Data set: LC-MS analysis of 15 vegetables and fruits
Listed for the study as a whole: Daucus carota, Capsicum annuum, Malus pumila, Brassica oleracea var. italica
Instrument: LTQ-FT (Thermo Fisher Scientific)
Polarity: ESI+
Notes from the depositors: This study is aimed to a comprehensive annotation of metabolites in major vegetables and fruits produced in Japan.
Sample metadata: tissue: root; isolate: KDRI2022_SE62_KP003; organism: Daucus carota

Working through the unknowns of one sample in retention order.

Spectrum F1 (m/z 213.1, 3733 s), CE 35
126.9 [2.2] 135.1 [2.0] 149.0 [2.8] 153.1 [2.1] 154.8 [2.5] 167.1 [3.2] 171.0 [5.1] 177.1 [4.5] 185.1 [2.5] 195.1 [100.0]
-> Best ion formula, uncertain: C12H21O3+. This spectrum alone may not be enough to confirm it.

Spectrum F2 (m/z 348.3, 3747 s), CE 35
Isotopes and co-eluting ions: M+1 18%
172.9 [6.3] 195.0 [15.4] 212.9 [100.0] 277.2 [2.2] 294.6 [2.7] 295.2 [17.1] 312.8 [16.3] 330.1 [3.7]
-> Best ion formula, uncertain: C18H38NO5+. This spectrum alone may not be enough to confirm it.

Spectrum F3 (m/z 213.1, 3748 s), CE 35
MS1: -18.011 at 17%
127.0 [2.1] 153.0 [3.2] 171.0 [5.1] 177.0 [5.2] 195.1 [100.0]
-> Best ion formula, uncertain: C12H21O3+. This spectrum alone may not be enough to confirm it.

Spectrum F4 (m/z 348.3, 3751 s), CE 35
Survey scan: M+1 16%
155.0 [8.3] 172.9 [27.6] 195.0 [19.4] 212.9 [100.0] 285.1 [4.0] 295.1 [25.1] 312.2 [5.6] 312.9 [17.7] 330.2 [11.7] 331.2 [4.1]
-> Best ion formula, uncertain: C18H38NO5+. This spectrum alone may not be enough to confirm it.

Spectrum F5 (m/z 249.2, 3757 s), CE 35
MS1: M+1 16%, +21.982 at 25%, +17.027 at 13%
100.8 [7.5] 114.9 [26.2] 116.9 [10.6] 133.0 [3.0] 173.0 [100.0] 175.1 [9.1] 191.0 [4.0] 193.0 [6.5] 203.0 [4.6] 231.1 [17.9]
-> Best ion formula, uncertain: C13H29O4+. This spectrum alone may not be enough to confirm it.

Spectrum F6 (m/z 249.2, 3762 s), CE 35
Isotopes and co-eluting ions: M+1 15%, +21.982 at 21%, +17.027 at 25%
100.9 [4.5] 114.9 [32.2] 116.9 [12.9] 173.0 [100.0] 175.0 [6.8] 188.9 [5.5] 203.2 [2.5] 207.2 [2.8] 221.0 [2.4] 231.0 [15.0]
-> Best ion formula, uncertain: C13H29O4+. This spectrum alone may not be enough to confirm it.

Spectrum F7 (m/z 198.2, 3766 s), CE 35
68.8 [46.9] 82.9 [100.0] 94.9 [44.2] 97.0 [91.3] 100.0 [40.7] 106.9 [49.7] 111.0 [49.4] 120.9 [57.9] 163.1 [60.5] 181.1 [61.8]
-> Best ion formula, uncertain: C12H24NO+. This spectrum alone may not be enough to confirm it.

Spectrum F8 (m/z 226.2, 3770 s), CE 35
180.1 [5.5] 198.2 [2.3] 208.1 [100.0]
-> Best ion formula, uncertain: C13H24NO2+. This spectrum alone may not be enough to confirm it.
